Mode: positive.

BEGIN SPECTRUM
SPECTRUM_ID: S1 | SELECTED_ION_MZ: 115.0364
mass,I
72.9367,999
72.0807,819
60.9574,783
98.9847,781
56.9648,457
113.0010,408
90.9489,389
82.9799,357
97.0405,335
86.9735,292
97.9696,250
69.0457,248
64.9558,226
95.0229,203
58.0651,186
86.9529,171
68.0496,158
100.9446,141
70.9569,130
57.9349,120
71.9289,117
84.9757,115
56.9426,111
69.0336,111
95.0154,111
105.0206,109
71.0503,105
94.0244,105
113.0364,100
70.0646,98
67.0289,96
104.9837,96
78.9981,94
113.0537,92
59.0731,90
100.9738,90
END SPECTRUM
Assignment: The ion is C3H8NaO3+. This ion alone may not settle the call. Much of the strong signal is not assigned to this ion. Retention 151 s.

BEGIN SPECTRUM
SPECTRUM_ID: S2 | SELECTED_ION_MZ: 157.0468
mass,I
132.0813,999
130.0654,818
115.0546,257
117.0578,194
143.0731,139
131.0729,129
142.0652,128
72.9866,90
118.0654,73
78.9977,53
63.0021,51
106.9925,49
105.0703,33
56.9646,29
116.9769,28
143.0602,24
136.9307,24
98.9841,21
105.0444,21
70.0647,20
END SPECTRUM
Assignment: Not annotated. Retention 163 s.

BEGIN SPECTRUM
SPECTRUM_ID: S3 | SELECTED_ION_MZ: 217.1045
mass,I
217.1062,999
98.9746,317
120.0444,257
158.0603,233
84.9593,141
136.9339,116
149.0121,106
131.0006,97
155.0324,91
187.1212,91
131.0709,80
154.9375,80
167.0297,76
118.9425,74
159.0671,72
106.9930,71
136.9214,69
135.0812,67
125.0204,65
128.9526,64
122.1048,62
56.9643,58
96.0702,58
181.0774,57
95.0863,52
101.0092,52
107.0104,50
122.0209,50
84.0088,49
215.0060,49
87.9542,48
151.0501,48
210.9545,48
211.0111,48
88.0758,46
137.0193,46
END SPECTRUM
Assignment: By mass alone: 88.0758 C4H10NO+. Retention 168 s.

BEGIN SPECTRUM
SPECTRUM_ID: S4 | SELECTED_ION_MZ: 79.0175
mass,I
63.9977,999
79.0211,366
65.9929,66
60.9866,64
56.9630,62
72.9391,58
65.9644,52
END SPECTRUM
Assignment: Best ion formula, uncertain: C5H3O+. This ion alone may not settle the call. Much of the strong signal is not assigned to this ion. Retention 193 s.

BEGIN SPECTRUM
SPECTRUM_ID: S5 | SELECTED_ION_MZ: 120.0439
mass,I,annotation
78.9846,999,
92.0494,853,C6H6N+ (loss of CO)
65.0386,754,C5H5+ (loss of C2HNO)
96.9950,281,
120.0443,132,precursor
93.0525,84,
79.9845,63,
80.9819,42,
99.9474,40,
60.9860,36,
56.9655,35,
72.0798,34,
97.9954,34,
102.0136,30,
62.9820,30,
70.9424,25,
72.9360,25,
82.0151,25,
99.0032,25,
66.0407,22,
110.0621,21,
END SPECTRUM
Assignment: The ion is C7H6NO+. (p = 1.00). Retention 199 s.

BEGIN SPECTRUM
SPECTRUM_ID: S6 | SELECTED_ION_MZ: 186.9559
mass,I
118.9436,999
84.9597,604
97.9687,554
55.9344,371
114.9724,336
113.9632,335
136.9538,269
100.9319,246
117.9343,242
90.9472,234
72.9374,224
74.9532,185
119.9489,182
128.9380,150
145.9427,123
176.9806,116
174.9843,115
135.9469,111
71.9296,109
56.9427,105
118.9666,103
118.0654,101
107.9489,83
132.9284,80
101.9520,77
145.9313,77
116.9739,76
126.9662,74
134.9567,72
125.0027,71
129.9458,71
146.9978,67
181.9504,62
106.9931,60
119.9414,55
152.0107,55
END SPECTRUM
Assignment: Reads as inorganic or metal-containing ion. (p = 0.80). Retention 203 s.

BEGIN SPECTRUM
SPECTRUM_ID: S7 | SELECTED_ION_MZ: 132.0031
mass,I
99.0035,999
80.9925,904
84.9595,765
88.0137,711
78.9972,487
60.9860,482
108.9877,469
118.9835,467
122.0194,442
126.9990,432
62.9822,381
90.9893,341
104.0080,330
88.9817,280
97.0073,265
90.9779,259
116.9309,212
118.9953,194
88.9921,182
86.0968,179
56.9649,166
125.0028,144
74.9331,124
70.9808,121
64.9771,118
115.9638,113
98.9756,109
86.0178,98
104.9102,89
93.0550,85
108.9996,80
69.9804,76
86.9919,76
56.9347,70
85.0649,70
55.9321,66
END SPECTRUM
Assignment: Reads as metal adduct ion. (p = 0.74). Retention 204 s.

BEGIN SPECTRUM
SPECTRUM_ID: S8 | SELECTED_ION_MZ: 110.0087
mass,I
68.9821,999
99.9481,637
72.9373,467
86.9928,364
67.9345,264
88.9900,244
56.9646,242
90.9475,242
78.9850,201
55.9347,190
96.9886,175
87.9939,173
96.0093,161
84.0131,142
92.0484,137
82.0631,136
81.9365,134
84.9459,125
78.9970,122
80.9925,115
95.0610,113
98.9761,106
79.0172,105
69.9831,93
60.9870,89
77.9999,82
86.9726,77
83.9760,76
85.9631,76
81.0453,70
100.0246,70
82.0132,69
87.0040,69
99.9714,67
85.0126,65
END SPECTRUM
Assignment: Unassigned. Retention 205 s.

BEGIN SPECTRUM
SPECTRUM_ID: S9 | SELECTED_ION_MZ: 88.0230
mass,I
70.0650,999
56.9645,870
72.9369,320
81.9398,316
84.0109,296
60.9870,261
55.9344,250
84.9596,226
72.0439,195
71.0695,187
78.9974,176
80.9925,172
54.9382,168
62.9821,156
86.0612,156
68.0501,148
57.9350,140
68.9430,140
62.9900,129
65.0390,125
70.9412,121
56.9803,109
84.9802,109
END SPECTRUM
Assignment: Losses from the precursor: CH5N to 56.9803. Retention 206 s.

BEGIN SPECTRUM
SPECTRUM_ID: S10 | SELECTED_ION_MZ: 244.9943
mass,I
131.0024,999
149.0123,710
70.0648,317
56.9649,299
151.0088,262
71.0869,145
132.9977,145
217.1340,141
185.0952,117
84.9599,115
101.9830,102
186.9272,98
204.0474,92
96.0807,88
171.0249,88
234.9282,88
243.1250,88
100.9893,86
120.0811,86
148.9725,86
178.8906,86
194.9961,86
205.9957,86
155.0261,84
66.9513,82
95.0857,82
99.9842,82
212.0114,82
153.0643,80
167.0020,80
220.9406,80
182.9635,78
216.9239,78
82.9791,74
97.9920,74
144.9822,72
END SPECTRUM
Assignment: No annotation. Retention 211 s.

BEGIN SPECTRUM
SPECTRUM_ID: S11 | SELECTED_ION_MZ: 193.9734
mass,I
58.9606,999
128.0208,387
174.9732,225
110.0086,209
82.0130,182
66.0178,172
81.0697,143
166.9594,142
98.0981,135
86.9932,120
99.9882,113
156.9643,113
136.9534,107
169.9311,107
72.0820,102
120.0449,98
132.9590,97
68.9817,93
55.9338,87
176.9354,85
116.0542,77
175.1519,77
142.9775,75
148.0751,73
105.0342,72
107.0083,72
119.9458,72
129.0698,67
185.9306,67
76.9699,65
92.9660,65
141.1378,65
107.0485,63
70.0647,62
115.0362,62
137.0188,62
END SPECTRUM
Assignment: Unknown. Retention 212 s.

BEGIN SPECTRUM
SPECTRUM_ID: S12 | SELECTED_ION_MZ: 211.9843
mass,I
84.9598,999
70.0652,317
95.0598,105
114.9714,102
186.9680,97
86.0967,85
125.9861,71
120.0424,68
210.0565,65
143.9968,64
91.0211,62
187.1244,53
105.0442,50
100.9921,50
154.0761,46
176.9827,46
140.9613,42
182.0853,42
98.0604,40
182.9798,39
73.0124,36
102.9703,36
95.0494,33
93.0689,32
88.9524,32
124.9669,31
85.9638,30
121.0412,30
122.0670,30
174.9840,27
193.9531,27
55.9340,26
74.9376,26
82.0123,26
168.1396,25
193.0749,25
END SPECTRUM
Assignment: Unknown. Retention 214 s.

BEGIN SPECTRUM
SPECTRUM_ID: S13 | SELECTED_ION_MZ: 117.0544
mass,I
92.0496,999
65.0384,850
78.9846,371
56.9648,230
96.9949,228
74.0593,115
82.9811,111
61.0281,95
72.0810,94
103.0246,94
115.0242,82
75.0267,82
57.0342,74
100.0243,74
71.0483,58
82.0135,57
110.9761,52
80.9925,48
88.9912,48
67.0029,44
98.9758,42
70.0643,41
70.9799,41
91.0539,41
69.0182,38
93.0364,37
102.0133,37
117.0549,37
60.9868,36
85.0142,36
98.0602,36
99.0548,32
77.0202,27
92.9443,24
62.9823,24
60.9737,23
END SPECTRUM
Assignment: Best ion formula, uncertain: C5H9O3+. This scan alone may not settle the call. Much of the strong signal is not assigned to this ion. Retention 219 s.

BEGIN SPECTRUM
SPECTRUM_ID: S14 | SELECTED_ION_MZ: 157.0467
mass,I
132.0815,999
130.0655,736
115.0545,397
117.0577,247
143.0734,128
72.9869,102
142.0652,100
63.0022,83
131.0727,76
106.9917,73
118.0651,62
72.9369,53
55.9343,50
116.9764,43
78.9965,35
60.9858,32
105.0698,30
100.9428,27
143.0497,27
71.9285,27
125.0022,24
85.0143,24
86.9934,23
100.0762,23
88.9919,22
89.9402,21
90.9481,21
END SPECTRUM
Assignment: Unassigned. Retention 222 s.

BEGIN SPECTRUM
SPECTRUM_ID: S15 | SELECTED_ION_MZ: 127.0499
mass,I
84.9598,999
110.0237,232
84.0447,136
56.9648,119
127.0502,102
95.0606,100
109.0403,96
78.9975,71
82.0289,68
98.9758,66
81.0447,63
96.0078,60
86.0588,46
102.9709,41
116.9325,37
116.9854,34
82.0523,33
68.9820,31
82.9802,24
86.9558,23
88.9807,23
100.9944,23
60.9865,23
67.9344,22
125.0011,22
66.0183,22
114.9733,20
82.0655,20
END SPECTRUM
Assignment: Ion C5H7N2O2+, likely [M+H]+ of C5H6N2O2; structure open. Much of the strong signal is not assigned to this ion. Retention 248 s.

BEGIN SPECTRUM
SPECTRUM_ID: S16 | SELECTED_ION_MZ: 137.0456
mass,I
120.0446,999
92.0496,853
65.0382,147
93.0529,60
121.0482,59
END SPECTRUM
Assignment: Ion C5H5N4O+, likely [M+H]+ of C5H4N4O; structure open. Much of the strong signal is not assigned to this ion. Retention 259 s.

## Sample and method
Source: Pseudomonas putida
MS platform: maXis
Preparation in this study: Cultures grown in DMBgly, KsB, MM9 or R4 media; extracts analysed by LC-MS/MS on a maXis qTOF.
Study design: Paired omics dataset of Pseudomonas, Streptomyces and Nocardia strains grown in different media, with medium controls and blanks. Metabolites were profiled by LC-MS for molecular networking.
Run details: medium: DMBgly; strain: BW11M1
Title: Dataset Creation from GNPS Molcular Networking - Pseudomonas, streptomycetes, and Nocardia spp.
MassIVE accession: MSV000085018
